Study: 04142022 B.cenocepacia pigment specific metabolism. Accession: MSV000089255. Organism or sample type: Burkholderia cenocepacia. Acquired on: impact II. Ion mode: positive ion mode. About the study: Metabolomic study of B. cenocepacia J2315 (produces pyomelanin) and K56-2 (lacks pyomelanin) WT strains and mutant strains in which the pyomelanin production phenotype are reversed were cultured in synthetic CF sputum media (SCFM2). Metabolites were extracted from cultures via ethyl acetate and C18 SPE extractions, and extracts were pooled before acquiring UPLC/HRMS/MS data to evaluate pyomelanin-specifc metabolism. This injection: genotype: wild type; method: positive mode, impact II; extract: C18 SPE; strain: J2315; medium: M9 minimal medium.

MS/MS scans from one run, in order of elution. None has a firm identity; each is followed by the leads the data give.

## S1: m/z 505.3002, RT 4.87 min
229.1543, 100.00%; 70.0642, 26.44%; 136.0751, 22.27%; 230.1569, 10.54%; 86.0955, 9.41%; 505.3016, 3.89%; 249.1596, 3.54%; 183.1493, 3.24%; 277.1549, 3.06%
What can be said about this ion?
[M+H]+ of C26H40N4O6; a weak lead is CCC(C)C(NC(=O)C1CCCN1C(=O)C(NC(=O)C(N)Cc1ccc(O)cc1)C(C)CC)C(=O)O or something close to it.
Annotated peaks: 70.0642: C4H8N+; 86.0955: C5H12N+; 136.0751: C8H10NO+; 229.1543: C11H21N2O3+; 505.3016: C26H41N4O6+ (precursor)

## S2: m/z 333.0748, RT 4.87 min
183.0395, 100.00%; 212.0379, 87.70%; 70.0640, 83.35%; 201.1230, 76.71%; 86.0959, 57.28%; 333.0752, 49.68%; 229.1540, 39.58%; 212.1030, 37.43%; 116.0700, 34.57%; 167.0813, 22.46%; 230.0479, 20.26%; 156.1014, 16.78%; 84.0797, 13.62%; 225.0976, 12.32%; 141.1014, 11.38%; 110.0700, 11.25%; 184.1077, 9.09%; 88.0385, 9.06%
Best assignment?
Fragments with one fitting formula: 167.0813 C8H11N2O2+, 156.1014 C8H14NO2+, 141.1014 C7H13N2O+, 116.0700 C5H10NO2+, 88.0385 C3H6NO2+, 86.0959 C5H12N+, 84.0797 C5H10N+. Commonly read as 86.0959 (leucine or isoleucine immonium), though other structures fit.

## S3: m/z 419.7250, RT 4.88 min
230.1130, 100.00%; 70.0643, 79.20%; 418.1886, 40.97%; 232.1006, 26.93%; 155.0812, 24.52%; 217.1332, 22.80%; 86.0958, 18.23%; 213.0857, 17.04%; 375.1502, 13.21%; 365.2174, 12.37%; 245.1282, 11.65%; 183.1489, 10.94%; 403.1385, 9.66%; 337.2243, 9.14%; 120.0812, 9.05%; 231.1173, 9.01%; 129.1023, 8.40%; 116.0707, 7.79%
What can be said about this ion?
Fragments with one fitting formula: 155.0812 C7H11N2O2+, 86.0958 C5H12N+, 70.0643 C4H8N+. Commonly read as 86.0958 (leucine or isoleucine immonium), 70.0643 (proline immonium), though other structures fit.

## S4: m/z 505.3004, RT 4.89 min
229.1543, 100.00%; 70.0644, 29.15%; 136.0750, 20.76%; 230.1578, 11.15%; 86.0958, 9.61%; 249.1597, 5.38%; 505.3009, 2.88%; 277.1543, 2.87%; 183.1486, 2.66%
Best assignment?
[M+H]+ of C26H40N4O6; a weak lead is CCC(C)C(NC(=O)C1CCCN1C(=O)C(NC(=O)C(N)Cc1ccc(O)cc1)C(C)CC)C(=O)O or something close to it.
Annotated peaks: 70.0644: C4H8N+; 86.0958: C5H12N+; 136.0750: C8H10NO+; 229.1543: C11H21N2O3+; 505.3009: C26H41N4O6+ (precursor)

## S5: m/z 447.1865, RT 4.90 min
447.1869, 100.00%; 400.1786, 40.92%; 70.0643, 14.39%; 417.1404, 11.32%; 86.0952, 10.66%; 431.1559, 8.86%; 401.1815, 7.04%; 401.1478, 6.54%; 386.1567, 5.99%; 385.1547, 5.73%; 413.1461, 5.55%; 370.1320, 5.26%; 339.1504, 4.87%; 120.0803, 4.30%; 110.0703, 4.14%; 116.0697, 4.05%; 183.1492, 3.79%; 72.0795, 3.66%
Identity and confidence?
Fragments with one fitting formula: 120.0803 C8H10N+, 116.0697 C5H10NO2+, 110.0703 C5H8N3+, 70.0643 C4H8N+. Commonly read as 70.0643 (proline immonium), though other structures fit.

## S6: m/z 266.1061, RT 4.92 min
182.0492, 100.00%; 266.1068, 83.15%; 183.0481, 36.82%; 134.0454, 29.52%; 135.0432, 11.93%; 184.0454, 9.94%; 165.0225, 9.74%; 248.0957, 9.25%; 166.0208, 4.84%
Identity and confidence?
[M+H]+ of C11H15N5OS, probably CSc1nc(NCC=C(C)CO)c2[nH]cnc2n1. Class: Imidazopyrimidines.
Possible structures for C11H15N5OS [M+H]+ (probability): CSc1nc(NCC=C(C)CO)c2[nH]cnc2n1: 0.73; none of these: 0.27
Annotated peaks: 134.0454: C5H4N5+ (loss of C6H12OS); 165.0225: C6H5N4S+ from *c1nc(SC)nc2nc[nH]c12; 182.0492: C6H8N5S+ from *Nc1nc(SC)nc2nc[nH]c12; 248.0957: C11H14N5S+ (loss of H2O); 266.1068: C11H16N5OS+ (precursor)

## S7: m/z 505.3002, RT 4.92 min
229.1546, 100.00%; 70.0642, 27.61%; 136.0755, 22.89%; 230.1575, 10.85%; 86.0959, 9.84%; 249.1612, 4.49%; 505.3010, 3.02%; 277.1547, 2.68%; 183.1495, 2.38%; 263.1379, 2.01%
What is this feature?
Composition C26H41N4O6+; not identified further.

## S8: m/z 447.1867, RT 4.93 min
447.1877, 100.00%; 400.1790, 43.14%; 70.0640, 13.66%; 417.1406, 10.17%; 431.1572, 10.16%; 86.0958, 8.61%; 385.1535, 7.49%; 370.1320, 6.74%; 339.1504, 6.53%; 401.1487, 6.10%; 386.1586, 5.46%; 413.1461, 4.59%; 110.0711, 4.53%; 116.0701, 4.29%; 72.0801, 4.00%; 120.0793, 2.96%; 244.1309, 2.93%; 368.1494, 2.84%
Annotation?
Fragments with one fitting formula: 116.0701 C5H10NO2+, 110.0711 C5H8N3+, 86.0958 C5H12N+, 72.0801 C4H10N+. Commonly read as 86.0958 (leucine or isoleucine immonium), though other structures fit.
